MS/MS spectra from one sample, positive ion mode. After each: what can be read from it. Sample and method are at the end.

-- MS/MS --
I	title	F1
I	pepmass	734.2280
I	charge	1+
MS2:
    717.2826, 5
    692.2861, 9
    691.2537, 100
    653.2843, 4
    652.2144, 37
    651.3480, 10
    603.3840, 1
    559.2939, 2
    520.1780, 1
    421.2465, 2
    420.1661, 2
Formula candidates: C26H46N3O17P2+ 0.09. tR 43.7 min. Energy setting: 35.

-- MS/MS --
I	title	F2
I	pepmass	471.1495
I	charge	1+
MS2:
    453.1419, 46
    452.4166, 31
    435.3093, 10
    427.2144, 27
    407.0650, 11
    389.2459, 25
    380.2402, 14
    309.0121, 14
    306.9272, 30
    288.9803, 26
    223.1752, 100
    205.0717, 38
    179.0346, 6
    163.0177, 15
Best ion formula, uncertain: C21H27O12+. Much of the strong signal is not assigned to this ion. tR 44.9 min. Energy setting: 35.

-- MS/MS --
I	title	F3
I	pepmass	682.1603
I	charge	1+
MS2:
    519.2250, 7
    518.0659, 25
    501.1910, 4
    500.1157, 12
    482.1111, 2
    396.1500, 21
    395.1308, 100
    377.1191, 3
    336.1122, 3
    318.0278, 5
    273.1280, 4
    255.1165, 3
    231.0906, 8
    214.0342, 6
Formula candidates: C21H38N3O18P2+ 0.40. tR 44.3 min. Energy setting: 35.

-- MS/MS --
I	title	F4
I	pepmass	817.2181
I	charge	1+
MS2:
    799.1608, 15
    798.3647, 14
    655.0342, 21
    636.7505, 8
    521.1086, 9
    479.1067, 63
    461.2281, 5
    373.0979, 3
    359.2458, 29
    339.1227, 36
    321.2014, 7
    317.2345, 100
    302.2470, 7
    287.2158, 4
Best ion formula, uncertain: C38H41O20+. A better scan would help confirm this. tR 44.7 min. Energy setting: 35.

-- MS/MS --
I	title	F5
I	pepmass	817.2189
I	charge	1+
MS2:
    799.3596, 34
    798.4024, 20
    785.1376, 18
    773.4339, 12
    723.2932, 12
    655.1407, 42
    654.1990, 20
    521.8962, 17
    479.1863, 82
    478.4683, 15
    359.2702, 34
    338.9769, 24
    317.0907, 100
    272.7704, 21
Best ion formula, uncertain: C38H41O20+. A better scan would help confirm this. Much of the strong signal is not assigned to this ion. tR 44.8 min. Energy setting: 35.

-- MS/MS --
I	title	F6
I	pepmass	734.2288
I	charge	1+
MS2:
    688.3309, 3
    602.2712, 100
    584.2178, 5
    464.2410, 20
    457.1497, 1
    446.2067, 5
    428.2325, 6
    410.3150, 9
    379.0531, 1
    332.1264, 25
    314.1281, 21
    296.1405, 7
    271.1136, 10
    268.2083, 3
Formula candidates: C26H46N3O17P2+ 0.58. If right, neutral C26H45N3O17P2, [M+H]+. Assuming C26H46N3O17P2+: fragment formulas: 602.2712 C23H45N3O13P+, 332.1264 C14H23NO6P+. tR 43.1 min. Energy setting: 35.

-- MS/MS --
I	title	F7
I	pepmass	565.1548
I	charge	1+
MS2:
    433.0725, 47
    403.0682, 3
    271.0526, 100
Best ion formula, uncertain: C26H29O14+. A better scan would help confirm this. tR 45.2 min. Energy setting: 35.

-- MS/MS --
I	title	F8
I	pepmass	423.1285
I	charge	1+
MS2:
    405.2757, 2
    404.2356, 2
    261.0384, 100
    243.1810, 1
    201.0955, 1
Formula candidates: C20H23O10+ 0.81. If right, neutral C20H22O10, [M+H]+. tR 43.8 min. Energy setting: 35.

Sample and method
Listed for the study as a whole: Petroselinum crispum, blank sample
Mass spectrometer: LTQ-FT (Thermo Fisher Scientific)
Run details: cultivar: Paramount; tissue: shoot; treatment: cultivation shelf grown, 34S labeled; organism: Petroselinum crispum
Project: LC-MS analysis of parsley
Repository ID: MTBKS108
